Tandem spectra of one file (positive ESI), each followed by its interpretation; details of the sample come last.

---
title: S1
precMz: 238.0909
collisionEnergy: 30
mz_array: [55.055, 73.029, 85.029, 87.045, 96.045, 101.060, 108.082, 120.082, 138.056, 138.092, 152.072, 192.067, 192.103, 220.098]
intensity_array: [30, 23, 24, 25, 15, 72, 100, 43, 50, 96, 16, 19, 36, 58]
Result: Low-mass fragments fit 152.072 C8H10NO2+, 138.092 C8H12NO+, 138.056 C7H8NO2+, 120.082 C8H10N+, 108.082 C7H10N+, 101.060 C5H9O2+, 96.045 C5H6NO+, 87.045 C4H7O2+, 85.029 C4H5O2+, 73.029 C3H5O2+, 55.055 C4H7+. Possible markers: 120.082 (phenylalanine immonium). Tentative formulas, best first: C12H16NO2S+, score 0.40.

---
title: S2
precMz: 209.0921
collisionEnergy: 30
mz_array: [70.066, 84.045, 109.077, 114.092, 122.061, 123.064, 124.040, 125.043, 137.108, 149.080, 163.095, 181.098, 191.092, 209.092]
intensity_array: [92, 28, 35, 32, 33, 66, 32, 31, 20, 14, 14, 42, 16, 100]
label: ["C4H8N+", "C4H6NO+", "C6H9N2+", null, "C7H8NO+", null, "C6H6NO2+", null, "C8H13N2+", null, null, "C9H13N2O2+", null, "precursor"]
Result: Ion C10H13N2O3+, likely [M+H]+ of C10H12N2O3; structure open.

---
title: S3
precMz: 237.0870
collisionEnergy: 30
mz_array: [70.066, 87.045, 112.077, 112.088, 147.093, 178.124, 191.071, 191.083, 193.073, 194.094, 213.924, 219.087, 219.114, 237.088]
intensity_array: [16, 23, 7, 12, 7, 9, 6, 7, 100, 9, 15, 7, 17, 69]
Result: Low-mass fragments fit 147.093 C9H11N2+, 112.077 C6H10NO+, 87.045 C4H7O2+, 70.066 C4H8N+. Possible markers: 70.066 (proline immonium).

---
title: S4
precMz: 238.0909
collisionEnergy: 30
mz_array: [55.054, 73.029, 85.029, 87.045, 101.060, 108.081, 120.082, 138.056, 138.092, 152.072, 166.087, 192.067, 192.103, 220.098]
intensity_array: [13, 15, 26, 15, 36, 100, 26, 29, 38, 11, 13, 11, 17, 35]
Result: Low-mass fragments fit 166.087 C9H12NO2+, 152.072 C8H10NO2+, 138.092 C8H12NO+, 138.056 C7H8NO2+, 120.082 C8H10N+, 108.081 C7H10N+, 101.060 C5H9O2+, 87.045 C4H7O2+, 85.029 C4H5O2+, 73.029 C3H5O2+, 55.054 C4H7+. Possible markers: 120.082 (phenylalanine immonium). Tentative formulas, best first: C12H16NO2S+, score 0.24.

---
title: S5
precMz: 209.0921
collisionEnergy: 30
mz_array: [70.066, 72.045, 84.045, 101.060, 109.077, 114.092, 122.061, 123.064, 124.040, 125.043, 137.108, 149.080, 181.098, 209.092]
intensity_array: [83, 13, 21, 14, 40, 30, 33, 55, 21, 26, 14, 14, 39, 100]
label: ["C4H8N+", "C3H6NO+", "C4H6NO+", "C5H9O2+", "C6H9N2+", null, "C7H8NO+", null, "C6H6NO2+", null, "C8H13N2+", null, "C9H13N2O2+", "precursor"]
Result: Ion C10H13N2O3+, likely [M+H]+ of C10H12N2O3; structure open.

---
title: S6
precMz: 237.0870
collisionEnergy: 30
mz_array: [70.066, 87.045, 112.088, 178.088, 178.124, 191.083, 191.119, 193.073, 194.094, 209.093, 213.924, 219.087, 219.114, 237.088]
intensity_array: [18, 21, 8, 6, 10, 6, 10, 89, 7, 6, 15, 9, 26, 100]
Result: Low-mass fragments fit 87.045 C4H7O2+, 70.066 C4H8N+. Possible markers: 70.066 (proline immonium).

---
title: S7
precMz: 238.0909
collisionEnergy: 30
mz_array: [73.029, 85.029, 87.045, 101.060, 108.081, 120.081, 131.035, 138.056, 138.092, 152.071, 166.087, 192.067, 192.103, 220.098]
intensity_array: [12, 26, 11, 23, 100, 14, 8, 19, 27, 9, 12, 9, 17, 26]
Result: Low-mass fragments fit 166.087 C9H12NO2+, 152.071 C8H10NO2+, 138.092 C8H12NO+, 138.056 C7H8NO2+, 120.081 C8H10N+, 108.081 C7H10N+, 101.060 C5H9O2+, 87.045 C4H7O2+, 85.029 C4H5O2+, 73.029 C3H5O2+. Tentative formulas, best first: C12H16NO2S+, score 0.18.

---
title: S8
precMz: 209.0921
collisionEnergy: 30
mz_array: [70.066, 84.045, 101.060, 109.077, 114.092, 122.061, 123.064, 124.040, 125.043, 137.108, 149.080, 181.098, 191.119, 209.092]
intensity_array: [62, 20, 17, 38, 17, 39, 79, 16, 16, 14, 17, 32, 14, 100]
label: ["C4H8N+", "C4H6NO+", "C5H9O2+", "C6H9N2+", null, "C7H8NO+", null, "C6H6NO2+", null, "C8H13N2+", null, "C9H13N2O2+", null, "precursor"]
Result: Ion C10H13N2O3+, likely [M+H]+ of C10H12N2O3; structure open.

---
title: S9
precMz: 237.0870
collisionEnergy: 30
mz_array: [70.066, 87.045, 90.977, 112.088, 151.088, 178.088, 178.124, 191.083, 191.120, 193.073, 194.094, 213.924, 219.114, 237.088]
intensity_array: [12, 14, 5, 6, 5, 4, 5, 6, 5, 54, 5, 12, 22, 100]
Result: Precursor loses CH2O2 to 191.083. Low-mass fragments fit 151.088 C8H11N2O+, 87.045 C4H7O2+, 70.066 C4H8N+. Possible markers: 70.066 (proline immonium).

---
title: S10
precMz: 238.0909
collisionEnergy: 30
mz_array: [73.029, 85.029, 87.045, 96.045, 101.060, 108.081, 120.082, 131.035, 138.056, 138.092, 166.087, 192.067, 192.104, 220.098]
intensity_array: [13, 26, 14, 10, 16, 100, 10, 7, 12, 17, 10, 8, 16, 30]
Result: Low-mass fragments fit 166.087 C9H12NO2+, 138.092 C8H12NO+, 138.056 C7H8NO2+, 131.035 C5H7O4+, 120.082 C8H10N+, 108.081 C7H10N+, 101.060 C5H9O2+, 96.045 C5H6NO+, 87.045 C4H7O2+, 85.029 C4H5O2+, 73.029 C3H5O2+. Tentative formulas, best first: C12H16NO2S+, score 0.26.

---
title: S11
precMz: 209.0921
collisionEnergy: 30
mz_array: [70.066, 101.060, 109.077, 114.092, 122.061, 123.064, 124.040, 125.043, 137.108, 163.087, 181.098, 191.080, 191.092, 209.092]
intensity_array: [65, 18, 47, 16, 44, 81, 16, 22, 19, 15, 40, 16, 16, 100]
label: ["C4H8N+", "C5H9O2+", "C6H9N2+", null, "C7H8NO+", null, "C6H6NO2+", null, "C8H13N2+", "C9H11N2O+", "C9H13N2O2+", null, null, "precursor"]
Result: Ion C10H13N2O3+, likely [M+H]+ of C10H12N2O3; structure open.

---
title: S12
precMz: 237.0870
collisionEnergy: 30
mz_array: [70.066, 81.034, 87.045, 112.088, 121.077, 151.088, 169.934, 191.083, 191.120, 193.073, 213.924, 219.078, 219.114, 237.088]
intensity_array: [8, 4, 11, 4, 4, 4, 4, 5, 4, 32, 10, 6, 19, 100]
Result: Precursor loses H2O to 219.078, CH2O2 to 191.083, C3H2O3 to 151.088. Low-mass fragments fit 151.088 C8H11N2O+, 121.077 C7H9N2+, 87.045 C4H7O2+, 81.034 C5H5O+, 70.066 C4H8N+. Possible markers: 70.066 (proline immonium).

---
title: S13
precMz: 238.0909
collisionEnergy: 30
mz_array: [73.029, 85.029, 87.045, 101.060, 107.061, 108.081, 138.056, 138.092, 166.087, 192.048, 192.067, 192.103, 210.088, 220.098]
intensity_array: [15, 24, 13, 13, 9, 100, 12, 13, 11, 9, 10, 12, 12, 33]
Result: Low-mass fragments fit 166.087 C9H12NO2+, 138.092 C8H12NO+, 138.056 C7H8NO2+, 108.081 C7H10N+, 101.060 C5H9O2+, 87.045 C4H7O2+, 85.029 C4H5O2+, 73.029 C3H5O2+.

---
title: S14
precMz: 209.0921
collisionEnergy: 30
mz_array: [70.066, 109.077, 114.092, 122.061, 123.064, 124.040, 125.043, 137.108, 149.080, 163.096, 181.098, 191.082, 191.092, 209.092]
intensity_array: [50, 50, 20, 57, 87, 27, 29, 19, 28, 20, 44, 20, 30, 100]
label: ["C4H8N+", "C6H9N2+", null, "C7H8NO+", null, "C6H6NO2+", null, "C8H13N2+", null, null, "C9H13N2O2+", "C10H11N2O2+", null, "precursor"]
Result: Ion C10H13N2O3+, likely [M+H]+ of C10H12N2O3; structure open.

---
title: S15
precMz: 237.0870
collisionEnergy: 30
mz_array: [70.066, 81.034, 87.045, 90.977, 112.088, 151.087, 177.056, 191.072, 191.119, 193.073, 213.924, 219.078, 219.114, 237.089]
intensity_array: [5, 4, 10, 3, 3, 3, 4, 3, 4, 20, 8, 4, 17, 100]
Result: Precursor loses C3H2O3 to 151.087. Low-mass fragments fit 151.087 C8H11N2O+, 87.045 C4H7O2+, 81.034 C5H5O+, 70.066 C4H8N+. Possible markers: 70.066 (proline immonium).

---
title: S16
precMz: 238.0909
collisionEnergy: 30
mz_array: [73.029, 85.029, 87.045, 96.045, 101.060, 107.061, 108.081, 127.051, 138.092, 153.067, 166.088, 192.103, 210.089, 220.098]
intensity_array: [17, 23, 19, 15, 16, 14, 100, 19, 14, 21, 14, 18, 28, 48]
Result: Low-mass fragments fit 166.088 C9H12NO2+, 138.092 C8H12NO+, 127.051 C5H7N2O2+, 108.081 C7H10N+, 101.060 C5H9O2+, 96.045 C5H6NO+, 87.045 C4H7O2+, 85.029 C4H5O2+, 73.029 C3H5O2+.

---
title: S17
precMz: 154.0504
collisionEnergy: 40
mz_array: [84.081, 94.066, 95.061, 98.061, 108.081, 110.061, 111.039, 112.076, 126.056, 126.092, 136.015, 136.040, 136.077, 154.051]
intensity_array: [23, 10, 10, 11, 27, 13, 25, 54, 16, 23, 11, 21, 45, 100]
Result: Precursor loses H2O to 136.040, CO to 126.056, CO2 to 110.061. Low-mass fragments fit 126.056 C6H8NO2+, 110.061 C6H8NO+, 98.061 C5H8NO+, 94.066 C6H8N+.

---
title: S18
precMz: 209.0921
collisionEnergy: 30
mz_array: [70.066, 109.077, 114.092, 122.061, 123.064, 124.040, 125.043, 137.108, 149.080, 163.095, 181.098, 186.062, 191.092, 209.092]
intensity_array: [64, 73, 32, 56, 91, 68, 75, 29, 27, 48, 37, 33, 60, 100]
label: ["C4H8N+", "C6H9N2+", null, "C7H8NO+", null, "C6H6NO2+", null, "C8H13N2+", null, null, "C9H13N2O2+", null, null, "precursor"]
Result: Ion C10H13N2O3+, likely [M+H]+ of C10H12N2O3; structure open. This scan alone may not settle the call.

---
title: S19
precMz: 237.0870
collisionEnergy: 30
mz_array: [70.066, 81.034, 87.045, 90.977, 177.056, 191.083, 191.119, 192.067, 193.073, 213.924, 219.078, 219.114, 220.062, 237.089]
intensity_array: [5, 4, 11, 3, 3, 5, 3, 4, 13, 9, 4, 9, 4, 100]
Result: Precursor loses NH3 to 220.062, H2O to 219.078, CH3NO to 192.067, CH2O2 to 191.083. Low-mass fragments fit 87.045 C4H7O2+, 81.034 C5H5O+, 70.066 C4H8N+. Possible markers: 70.066 (proline immonium).

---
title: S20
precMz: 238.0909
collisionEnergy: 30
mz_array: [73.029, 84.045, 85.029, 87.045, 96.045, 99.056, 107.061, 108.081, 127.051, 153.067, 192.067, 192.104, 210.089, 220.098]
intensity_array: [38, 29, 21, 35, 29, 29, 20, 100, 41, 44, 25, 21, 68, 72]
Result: Low-mass fragments fit 127.051 C5H7N2O2+, 108.081 C7H10N+, 99.056 C4H7N2O+, 96.045 C5H6NO+, 87.045 C4H7O2+, 85.029 C4H5O2+, 84.045 C4H6NO+, 73.029 C3H5O2+. Possible markers: 84.045 (glutamate or glutamine fragment).

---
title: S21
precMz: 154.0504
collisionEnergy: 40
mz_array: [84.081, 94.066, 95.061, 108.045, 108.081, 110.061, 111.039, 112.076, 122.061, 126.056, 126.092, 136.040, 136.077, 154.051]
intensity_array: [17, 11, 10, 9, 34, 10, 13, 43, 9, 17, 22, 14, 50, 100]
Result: Precursor loses H2O to 136.040, CO to 126.056, CO2 to 110.061, CH2O2 to 108.045. Low-mass fragments fit 126.056 C6H8NO2+, 122.061 C7H8NO+, 110.061 C6H8NO+, 108.045 C6H6NO+, 94.066 C6H8N+.

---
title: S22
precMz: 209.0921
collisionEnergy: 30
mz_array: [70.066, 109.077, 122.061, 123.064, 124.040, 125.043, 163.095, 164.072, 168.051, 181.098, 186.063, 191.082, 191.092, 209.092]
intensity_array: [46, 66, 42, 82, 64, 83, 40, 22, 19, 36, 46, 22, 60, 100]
label: ["C4H8N+", "C6H9N2+", "C7H8NO+", null, "C6H6NO2+", null, null, "C9H10NO2+", null, "C9H13N2O2+", null, "C10H11N2O2+", null, "precursor"]
Result: Ion C10H13N2O3+, likely [M+H]+ of C10H12N2O3; structure open. This scan alone may not settle the call.

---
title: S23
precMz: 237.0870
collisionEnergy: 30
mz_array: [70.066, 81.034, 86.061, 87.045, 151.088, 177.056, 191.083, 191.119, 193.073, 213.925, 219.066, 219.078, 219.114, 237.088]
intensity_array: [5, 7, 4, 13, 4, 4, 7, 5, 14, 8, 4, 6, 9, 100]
label: ["C4H8N+", "C5H5O+", "C4H8NO+", "C4H7O2+", "C8H11N2O+", "C10H9O3+", "C10H11N2O2+", null, null, null, null, "C11H11N2O3+", null, "precursor"]
Result: Ion formula probably C11H13N2O4+. This spectrum alone may not be enough to confirm it.

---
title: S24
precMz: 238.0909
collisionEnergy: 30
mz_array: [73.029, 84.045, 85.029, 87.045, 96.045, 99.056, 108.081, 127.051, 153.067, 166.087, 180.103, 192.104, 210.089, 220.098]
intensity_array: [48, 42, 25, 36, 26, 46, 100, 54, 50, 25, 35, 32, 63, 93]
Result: Low-mass fragments fit 166.087 C9H12NO2+, 127.051 C5H7N2O2+, 108.081 C7H10N+, 99.056 C4H7N2O+, 96.045 C5H6NO+, 87.045 C4H7O2+, 85.029 C4H5O2+, 84.045 C4H6NO+, 73.029 C3H5O2+. Possible markers: 84.045 (glutamate or glutamine fragment).

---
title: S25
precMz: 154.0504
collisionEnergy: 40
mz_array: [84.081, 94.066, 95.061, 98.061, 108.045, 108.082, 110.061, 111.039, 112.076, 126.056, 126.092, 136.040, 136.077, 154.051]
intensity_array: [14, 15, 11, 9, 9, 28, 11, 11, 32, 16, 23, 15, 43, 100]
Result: Ion C7H8NO3+, likely [M+H]+ of C7H7NO3; structure open.

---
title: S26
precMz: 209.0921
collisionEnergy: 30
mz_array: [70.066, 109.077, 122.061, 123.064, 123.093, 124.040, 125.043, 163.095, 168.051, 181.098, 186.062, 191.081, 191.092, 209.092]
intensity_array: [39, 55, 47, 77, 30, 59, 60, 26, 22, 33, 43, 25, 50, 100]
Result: Ion formula probably C10H13N2O3+. This scan alone may not settle the call.

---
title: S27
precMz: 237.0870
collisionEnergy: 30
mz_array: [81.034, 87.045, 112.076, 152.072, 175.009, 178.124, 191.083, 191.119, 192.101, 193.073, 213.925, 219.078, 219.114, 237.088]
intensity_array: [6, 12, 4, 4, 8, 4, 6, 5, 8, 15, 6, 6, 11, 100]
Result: Precursor loses H2O to 219.078, CH2O2 to 191.083. Low-mass fragments fit 112.076 C6H10NO+, 87.045 C4H7O2+, 81.034 C5H5O+.

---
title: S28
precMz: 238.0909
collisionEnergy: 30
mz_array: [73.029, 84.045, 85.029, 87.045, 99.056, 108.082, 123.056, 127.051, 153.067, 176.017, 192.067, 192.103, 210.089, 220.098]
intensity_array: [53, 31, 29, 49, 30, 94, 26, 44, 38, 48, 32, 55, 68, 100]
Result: Low-mass fragments fit 127.051 C5H7N2O2+, 108.082 C7H10N+, 99.056 C4H7N2O+, 87.045 C4H7O2+, 85.029 C4H5O2+, 84.045 C4H6NO+, 73.029 C3H5O2+. Possible markers: 84.045 (glutamate or glutamine fragment).

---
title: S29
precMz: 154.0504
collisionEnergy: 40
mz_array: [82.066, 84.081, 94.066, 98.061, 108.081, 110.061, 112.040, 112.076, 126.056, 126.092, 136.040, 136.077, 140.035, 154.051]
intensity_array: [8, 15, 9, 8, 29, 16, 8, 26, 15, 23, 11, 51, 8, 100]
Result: Ion C7H8NO3+, likely [M+H]+ of C7H7NO3; structure open.

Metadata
MS platform: Thermo Orbitrap Exploris 480
Study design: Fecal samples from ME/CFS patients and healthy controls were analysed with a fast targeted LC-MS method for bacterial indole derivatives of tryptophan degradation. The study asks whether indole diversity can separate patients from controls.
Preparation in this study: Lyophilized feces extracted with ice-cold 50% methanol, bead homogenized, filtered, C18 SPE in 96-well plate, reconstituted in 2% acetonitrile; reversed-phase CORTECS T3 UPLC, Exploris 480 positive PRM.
Material: feces
Clinical group: ME/CFS patient
Extract: 50% methanol, C18 solid phase extraction
Sample: sample source: Fecal sample
Study: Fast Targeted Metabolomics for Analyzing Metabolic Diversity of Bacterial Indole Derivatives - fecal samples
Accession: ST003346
